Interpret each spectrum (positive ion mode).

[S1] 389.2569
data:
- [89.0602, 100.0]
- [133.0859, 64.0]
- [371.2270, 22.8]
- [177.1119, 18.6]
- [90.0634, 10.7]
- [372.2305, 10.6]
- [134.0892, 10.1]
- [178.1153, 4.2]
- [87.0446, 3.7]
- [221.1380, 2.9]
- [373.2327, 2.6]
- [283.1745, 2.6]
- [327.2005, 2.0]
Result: Likely Octaethylene glycol, OCCOCCOCCOCCOCCOCCOCCOCCO (C16H34O9, [M+NH4]+). The selected precursor is its M+1 isotope peak. RT 118 s.

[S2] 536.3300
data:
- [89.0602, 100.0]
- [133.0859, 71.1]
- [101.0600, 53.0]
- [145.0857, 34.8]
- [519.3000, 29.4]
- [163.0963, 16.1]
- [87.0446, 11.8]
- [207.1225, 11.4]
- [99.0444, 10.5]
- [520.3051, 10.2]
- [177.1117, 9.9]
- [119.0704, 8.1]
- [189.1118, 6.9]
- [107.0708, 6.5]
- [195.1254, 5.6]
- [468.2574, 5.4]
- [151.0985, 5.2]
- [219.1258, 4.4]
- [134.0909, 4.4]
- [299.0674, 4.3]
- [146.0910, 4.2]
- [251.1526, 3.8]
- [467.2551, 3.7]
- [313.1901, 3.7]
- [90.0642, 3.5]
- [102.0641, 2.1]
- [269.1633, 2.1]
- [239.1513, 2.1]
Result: Ion C22H50NO13+, likely [M+NH4]+ of C22H46O13; structure open. RT 120 s.
Chance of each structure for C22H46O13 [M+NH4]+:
  OCCOCCOCCOCCOCC(O)COCC(O)COCCOCCOCCOCCO (in silico), p=9%
  OCCOCCOCCOCC(O)COCCOCCOCC(O)COCCOCCOCCO (in silico), p=5%
  OCCOCC(COCCO)(COCCO)COCC(COCCO)(COCCO)COCCO, p=3%
  none of these, p=83%

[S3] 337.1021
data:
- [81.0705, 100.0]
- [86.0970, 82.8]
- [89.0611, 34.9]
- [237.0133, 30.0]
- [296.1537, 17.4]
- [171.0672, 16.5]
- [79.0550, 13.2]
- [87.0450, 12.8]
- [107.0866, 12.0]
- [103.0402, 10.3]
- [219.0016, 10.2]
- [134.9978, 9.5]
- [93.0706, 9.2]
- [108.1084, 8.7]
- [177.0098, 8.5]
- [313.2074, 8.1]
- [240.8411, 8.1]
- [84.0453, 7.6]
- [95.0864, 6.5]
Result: By mass alone: 86.0970 C5H12N+, 81.0705 C6H9+, 79.0550 C6H7+. Possible markers: 86.0970 (leucine or isoleucine immonium). RT 123 s.

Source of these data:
Sample origin: Homo sapiens
MS platform: Q Exactive
Study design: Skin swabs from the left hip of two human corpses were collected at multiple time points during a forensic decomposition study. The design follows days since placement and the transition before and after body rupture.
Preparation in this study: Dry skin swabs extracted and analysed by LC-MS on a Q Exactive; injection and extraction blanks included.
Clinical group: pre rupture
Time: 0 days since placement
Material: skin swab, left hip (dry swab)
Title: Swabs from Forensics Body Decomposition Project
Tags: Corpse, Swab, Decomposition
